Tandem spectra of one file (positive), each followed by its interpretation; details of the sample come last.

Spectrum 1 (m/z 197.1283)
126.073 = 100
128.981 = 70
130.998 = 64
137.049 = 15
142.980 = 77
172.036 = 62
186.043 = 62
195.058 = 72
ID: Ion formula probably C10H17N2O2+. Another ion of the same compound would help confirm this. Some main peaks are unassigned, so the spectrum may be mixed. Elutes at 161 s.

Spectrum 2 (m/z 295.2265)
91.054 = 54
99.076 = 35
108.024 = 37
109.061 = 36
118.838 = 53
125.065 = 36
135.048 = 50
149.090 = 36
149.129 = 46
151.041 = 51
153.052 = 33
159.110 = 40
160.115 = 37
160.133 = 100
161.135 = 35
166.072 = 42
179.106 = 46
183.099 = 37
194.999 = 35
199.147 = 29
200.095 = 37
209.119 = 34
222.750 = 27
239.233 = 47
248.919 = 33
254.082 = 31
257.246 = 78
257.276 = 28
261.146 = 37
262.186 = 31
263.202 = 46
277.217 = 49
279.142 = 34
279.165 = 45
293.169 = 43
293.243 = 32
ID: Ion formula probably C18H31O3+. Some main peaks are unassigned, so the spectrum may be mixed. Elutes at 214 s.

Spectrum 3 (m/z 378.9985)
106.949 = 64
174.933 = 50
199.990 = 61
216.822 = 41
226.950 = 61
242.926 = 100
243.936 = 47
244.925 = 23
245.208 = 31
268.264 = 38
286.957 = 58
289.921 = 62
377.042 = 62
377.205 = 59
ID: Likely inorganic or metal-containing ion. (p = 0.65). Elutes at 605 s.

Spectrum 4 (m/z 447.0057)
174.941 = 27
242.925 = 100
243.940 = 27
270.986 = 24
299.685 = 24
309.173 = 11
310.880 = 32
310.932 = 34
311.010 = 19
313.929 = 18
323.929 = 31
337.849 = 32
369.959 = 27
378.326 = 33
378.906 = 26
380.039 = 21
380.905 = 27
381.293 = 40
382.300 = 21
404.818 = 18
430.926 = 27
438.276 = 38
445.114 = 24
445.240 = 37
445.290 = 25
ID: Likely inorganic or metal-containing ion. (p = 0.65). Elutes at 605 s.

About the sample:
Organism: Homo sapiens
MS platform: maXis
Material: skin swab
Method: electrospray ionization (positive), C18 reverse phase, maXis Impact
Extract: ethanol-water (1:1)
Clinical group: healthy
Title: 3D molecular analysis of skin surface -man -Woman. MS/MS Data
